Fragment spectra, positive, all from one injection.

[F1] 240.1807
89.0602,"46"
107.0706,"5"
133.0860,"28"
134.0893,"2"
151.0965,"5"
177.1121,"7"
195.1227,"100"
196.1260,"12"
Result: Fragment formulas: 195.1227 C8H19O5+, 177.1121 C8H17O4+, 89.0602 C4H9O2+. Likely 3,6,9,12-Tetraoxatetradecan-1-ol, CCOCCOCCOCCOCCO (C10H22O5, [M+NH4]+). Class: Organooxygen compounds. RT = 33 s.
Candidates for C10H22O5 [M+NH4]+, with the chance of each: 3,6,9,12-Tetraoxatetradecan-1-ol, CCOCCOCCOCCOCCO (73%); something else (27%)

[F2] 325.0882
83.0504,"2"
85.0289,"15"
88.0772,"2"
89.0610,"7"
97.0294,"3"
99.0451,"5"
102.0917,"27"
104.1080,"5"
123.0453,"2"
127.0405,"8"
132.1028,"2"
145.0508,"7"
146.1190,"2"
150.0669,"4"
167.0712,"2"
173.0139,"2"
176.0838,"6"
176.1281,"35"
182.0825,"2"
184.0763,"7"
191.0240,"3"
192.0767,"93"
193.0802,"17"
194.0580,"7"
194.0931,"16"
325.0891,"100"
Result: Best ion formula, uncertain: C13H18NaO8+. This scan alone may not settle the call. RT = 34 s

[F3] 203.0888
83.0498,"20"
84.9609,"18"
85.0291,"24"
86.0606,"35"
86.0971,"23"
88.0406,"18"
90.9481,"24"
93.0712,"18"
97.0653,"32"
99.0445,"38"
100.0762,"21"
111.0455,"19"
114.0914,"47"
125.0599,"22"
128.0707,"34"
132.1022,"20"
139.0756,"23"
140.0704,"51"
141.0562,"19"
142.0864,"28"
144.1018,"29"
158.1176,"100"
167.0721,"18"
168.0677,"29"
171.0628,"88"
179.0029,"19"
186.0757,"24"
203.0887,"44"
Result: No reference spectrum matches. Formula: undetermined. Precursor loses CH4O to 171.0628. Fragments with one fitting formula: 128.0707 C6H10NO2+, 100.0762 C5H10NO+. RT = 33 s

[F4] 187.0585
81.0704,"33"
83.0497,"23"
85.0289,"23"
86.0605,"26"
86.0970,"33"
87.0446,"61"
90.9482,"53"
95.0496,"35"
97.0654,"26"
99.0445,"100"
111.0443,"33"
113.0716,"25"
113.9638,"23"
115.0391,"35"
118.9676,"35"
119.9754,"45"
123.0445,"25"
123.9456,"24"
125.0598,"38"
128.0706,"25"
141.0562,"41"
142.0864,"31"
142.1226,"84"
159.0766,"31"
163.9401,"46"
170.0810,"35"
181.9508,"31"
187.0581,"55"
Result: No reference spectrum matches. Formula: undetermined. Fragments with one fitting formula: 125.0598 C7H9O2+, 115.0391 C5H7O3+, 99.0445 C5H7O2+, 95.0496 C6H7O+, 87.0446 C4H7O2+. RT = 32 s

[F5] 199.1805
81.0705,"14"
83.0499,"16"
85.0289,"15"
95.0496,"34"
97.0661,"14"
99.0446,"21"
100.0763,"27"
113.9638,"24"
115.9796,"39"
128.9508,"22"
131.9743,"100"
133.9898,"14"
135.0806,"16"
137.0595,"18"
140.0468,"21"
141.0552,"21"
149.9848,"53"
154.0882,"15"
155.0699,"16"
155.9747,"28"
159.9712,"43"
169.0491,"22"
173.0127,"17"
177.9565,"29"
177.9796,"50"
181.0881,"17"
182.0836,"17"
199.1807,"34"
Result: Likely inorganic or metal-containing ion. This scan alone may not settle the call. RT = 31 s

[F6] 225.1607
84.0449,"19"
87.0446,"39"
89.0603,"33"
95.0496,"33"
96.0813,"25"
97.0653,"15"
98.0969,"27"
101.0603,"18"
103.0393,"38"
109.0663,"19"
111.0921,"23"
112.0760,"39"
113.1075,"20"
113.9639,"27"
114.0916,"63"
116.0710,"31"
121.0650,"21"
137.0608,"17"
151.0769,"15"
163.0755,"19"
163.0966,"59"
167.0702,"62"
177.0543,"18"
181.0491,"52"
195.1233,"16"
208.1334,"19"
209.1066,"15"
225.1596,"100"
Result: Main product ions: 114.0916 C6H12NO+, 112.0760 C6H10NO+, 95.0496 C6H7O+, 87.0446 C4H7O2+. Best ion formula, uncertain: C12H21N2O2+. RT = 35 s

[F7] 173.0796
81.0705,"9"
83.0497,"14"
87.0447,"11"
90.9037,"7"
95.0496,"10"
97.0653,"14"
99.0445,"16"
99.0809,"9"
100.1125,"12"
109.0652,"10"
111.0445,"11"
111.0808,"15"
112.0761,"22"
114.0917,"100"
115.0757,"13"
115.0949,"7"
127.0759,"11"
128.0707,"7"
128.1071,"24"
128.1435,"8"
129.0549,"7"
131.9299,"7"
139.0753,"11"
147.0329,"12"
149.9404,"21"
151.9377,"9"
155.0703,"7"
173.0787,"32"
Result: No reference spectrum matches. Formula: undetermined. Fragments with one fitting formula: 112.0761 C6H10NO+, 111.0808 C7H11O+, 99.0445 C5H7O2+, 97.0653 C6H9O+, 83.0497 C5H7O+. RT = 32 s

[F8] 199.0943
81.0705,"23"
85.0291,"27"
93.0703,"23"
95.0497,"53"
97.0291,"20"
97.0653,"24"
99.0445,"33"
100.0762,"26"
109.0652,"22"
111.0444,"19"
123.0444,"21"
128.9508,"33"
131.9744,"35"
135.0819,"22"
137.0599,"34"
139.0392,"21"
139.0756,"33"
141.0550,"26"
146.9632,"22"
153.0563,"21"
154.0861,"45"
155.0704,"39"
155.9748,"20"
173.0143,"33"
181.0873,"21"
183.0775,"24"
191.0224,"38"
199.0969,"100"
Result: Main product ions: 155.0704 C8H11O3+, 95.0497 C6H7O+. Composition C10H15O4+; not identified further. RT = 32 s

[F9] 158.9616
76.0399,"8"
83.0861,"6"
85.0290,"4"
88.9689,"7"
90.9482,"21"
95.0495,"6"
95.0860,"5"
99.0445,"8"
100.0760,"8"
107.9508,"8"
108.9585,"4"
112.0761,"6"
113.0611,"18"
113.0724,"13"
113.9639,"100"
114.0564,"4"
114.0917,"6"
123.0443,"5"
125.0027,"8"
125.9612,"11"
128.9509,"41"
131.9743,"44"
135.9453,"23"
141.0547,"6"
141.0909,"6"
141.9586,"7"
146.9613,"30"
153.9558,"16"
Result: Likely inorganic or metal-containing ion. RT = 35 s

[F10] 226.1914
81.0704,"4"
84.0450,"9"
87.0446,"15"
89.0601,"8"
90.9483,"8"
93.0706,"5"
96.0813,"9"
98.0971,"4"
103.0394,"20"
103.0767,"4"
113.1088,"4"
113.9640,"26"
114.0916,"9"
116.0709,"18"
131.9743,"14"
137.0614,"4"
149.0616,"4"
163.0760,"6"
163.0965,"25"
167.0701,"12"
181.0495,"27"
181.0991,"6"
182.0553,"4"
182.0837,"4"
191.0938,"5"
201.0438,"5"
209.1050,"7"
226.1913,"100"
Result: Composition C12H24N3O+; not identified further. This scan alone may not settle the call. Some main peaks are unassigned, so the spectrum may be mixed. RT = 39 s

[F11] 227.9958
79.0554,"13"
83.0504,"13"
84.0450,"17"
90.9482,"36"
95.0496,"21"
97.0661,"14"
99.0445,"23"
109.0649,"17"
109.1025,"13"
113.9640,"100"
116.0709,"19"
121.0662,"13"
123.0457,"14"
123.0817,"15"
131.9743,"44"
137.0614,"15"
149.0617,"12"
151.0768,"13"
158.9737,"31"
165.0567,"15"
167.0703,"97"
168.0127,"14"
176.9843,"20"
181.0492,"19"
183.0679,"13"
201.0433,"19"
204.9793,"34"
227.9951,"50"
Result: Reads as iron adduct ion (FeC7H10NO4+). RT = 35 s

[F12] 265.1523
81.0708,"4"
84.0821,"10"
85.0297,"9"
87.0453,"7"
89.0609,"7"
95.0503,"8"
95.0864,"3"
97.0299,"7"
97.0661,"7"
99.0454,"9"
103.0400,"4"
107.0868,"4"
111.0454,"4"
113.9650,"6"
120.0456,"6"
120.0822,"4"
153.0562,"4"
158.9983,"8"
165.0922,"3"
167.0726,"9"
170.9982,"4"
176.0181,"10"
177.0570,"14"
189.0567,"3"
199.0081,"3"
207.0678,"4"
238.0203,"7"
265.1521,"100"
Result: Composition C12H22N2NaO3+; not identified further. Another ion of the same compound would help confirm this. RT = 36 s

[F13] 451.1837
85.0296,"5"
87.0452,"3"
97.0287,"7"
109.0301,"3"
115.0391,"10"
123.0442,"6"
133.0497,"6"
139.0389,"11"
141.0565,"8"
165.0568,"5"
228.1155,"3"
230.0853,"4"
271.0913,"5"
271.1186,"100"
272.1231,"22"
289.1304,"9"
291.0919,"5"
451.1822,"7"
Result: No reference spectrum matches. Formula: undetermined. Fragments with one fitting formula: 123.0442 C7H7O2+, 115.0391 C5H7O3+, 97.0287 C5H5O2+. RT = 37 s

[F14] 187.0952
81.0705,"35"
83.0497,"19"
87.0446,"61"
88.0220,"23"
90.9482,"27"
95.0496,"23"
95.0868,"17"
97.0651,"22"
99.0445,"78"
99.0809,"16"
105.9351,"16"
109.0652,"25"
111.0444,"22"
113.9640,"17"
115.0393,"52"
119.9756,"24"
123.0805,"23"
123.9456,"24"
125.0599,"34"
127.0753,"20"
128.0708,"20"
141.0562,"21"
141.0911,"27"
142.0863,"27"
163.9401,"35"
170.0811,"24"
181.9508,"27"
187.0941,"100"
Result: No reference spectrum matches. Formula: undetermined. Precursor loses CH2O2 to 141.0911, C2H4O2 to 127.0753, CH2O2 + H2O to 123.0805. Fragments with one fitting formula: 125.0599 C7H9O2+, 115.0393 C5H7O3+, 99.0445 C5H7O2+, 87.0446 C4H7O2+, 81.0705 C6H9+. RT = 36 s

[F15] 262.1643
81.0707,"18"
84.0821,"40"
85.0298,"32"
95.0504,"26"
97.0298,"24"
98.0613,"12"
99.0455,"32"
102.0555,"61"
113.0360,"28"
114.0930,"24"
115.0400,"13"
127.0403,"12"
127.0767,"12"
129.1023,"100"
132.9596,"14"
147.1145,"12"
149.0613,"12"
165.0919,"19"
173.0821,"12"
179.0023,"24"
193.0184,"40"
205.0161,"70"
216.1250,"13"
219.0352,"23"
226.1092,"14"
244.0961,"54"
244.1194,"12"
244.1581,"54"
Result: Best ion formula, uncertain: C12H24NO5+. This scan alone may not settle the call. Some main peaks are unassigned, so the spectrum may be mixed. RT = 33 s

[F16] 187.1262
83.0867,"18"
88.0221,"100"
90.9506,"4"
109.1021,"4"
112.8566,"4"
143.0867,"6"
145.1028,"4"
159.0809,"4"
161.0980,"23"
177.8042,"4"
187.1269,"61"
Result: Likely 3-cyclohexyl-1,1-dimethylthiourea, CN(C)C(=S)NC1CCCCC1 (C9H18N2S, [M+H]+). This scan alone may not settle the call. RT = 14 s.
Candidates for C9H18N2S [M+H]+, with the chance of each: 3-cyclohexyl-1,1-dimethylthiourea, CN(C)C(=S)NC1CCCCC1 (73%); something else (27%)

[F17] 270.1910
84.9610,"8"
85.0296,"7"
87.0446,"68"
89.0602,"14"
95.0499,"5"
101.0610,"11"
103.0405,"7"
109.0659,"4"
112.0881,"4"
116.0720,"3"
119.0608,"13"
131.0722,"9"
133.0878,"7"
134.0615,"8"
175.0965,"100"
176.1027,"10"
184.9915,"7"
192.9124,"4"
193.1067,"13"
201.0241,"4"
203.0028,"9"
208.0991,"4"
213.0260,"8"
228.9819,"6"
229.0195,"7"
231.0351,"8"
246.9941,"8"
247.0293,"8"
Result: Likely formula C11H24O6 ([M+NH4]+, ion C11H28NO6+). This scan alone may not settle the call. RT = 39 s

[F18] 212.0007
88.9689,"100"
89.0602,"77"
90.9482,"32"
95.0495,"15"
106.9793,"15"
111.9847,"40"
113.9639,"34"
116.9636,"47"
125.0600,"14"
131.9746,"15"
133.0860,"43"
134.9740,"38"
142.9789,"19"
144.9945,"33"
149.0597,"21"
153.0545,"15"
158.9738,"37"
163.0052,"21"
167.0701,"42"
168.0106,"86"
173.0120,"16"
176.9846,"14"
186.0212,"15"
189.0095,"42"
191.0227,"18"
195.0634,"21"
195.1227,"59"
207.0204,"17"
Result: Reads as iron adduct ion (FeC7H10NO3+). RT = 34 s

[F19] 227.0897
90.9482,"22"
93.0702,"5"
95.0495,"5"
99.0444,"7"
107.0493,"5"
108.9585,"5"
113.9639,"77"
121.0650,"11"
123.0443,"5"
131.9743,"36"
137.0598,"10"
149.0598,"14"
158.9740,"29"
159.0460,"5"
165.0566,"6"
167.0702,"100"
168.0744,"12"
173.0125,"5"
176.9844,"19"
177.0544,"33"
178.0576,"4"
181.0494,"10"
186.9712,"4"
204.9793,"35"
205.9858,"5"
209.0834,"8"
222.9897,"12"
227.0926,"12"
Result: Assigned ions: 177.0544 C10H9O3+, 167.0702 C9H11O3+, 149.0598 C9H9O2+. Likely formula C11H14O5 ([M+H]+, ion C11H15O5+). Some main peaks are unassigned, so the spectrum may be mixed. RT = 32 s

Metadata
Listed for the study as a whole: Homo sapiens, environmental samples
Instrument: Orbitrap (Q-Exactive)
Preparation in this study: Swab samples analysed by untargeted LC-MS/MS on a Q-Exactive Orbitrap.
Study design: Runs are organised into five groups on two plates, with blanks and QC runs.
Material: swab
